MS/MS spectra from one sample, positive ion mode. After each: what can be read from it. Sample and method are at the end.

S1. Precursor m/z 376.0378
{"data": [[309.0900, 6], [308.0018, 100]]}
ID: Prochloraz, CCCN(CCOc1c(Cl)cc(Cl)cc1Cl)C(=O)n1ccnc1; C15H16Cl3N3O2, [M+H]+. No standard was run. (p = 0.92). Retention time: 27.0 min. Collision energy 35.
Assigned peaks: m/z 308.0018 C12H13Cl3NO2+
Structure candidates for C15H16Cl3N3O2 [M+H]+, most likely first: 0.92 Prochloraz, CCCN(CCOc1c(Cl)cc(Cl)cc1Cl)C(=O)n1ccnc1; 0.08 not listed

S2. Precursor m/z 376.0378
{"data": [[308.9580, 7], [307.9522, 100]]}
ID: Ion formula C15H17Cl3N3O2+; adduct and structure open. A better scan would help confirm this. Some main peaks are unassigned, so the spectrum may be mixed. Retention time: 27.0 min. Collision energy 35.

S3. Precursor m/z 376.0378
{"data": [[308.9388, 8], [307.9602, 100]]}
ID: Ion formula C15H17Cl3N3O2+; adduct and structure open. A better scan would help confirm this. Some main peaks are unassigned, so the spectrum may be mixed. Retention time: 27.1 min. Collision energy 35.

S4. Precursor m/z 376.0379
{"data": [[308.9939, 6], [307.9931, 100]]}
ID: Ion formula C15H17Cl3N3O2+; adduct and structure open. A better scan would help confirm this. Some main peaks are unassigned, so the spectrum may be mixed. Retention time: 27.1 min. Collision energy 35.

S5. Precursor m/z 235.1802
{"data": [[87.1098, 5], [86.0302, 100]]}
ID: Ion formula probably C14H23N2O+. Some main peaks are unassigned, so the spectrum may be mixed. Retention time: 27.1 min. Collision energy 35.

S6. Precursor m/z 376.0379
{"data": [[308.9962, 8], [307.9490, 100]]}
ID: Ion formula C15H17Cl3N3O2+; adduct and structure open. A better scan would help confirm this. Some main peaks are unassigned, so the spectrum may be mixed. Retention time: 27.1 min. Collision energy 35.

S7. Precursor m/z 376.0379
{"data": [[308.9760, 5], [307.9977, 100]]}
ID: Prochloraz, CCCN(CCOc1c(Cl)cc(Cl)cc1Cl)C(=O)n1ccnc1 or a close isomer (C15H16Cl3N3O2, [M+H]+). Class: Phenol ethers. (p = 1.00). Retention time: 27.2 min. Collision energy 35.
Assigned peaks: m/z 307.9977 C12H13Cl3NO2+; m/z 308.9760 C14H8Cl3N2+
Structure candidates for C15H16Cl3N3O2 [M+H]+, most likely first: 0.37 Prochloraz, CCCN(CCOc1c(Cl)cc(Cl)cc1Cl)C(=O)n1ccnc1; 0.63 not listed

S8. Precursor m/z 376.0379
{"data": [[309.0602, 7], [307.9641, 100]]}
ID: [M+H]+ of C15H16Cl3N3O2; best candidate, uncertain: Prochloraz, CCCN(CCOc1c(Cl)cc(Cl)cc1Cl)C(=O)n1ccnc1. Class: Phenol ethers. A better scan would help confirm this. (p = 0.69). Retention time: 27.2 min. Collision energy 35.
Structure candidates for C15H16Cl3N3O2 [M+H]+, most likely first: 0.69 Prochloraz, CCCN(CCOc1c(Cl)cc(Cl)cc1Cl)C(=O)n1ccnc1; 0.31 not listed

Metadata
Organism listed for the study: Cucurbita maxima
Instrument: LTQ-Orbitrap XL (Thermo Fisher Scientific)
Sample metadata: tissue: fruit; treatment: raw; isolate: KDRI2022_SE67_CM0001
Dataset: LC-MS analysis of boiled squash
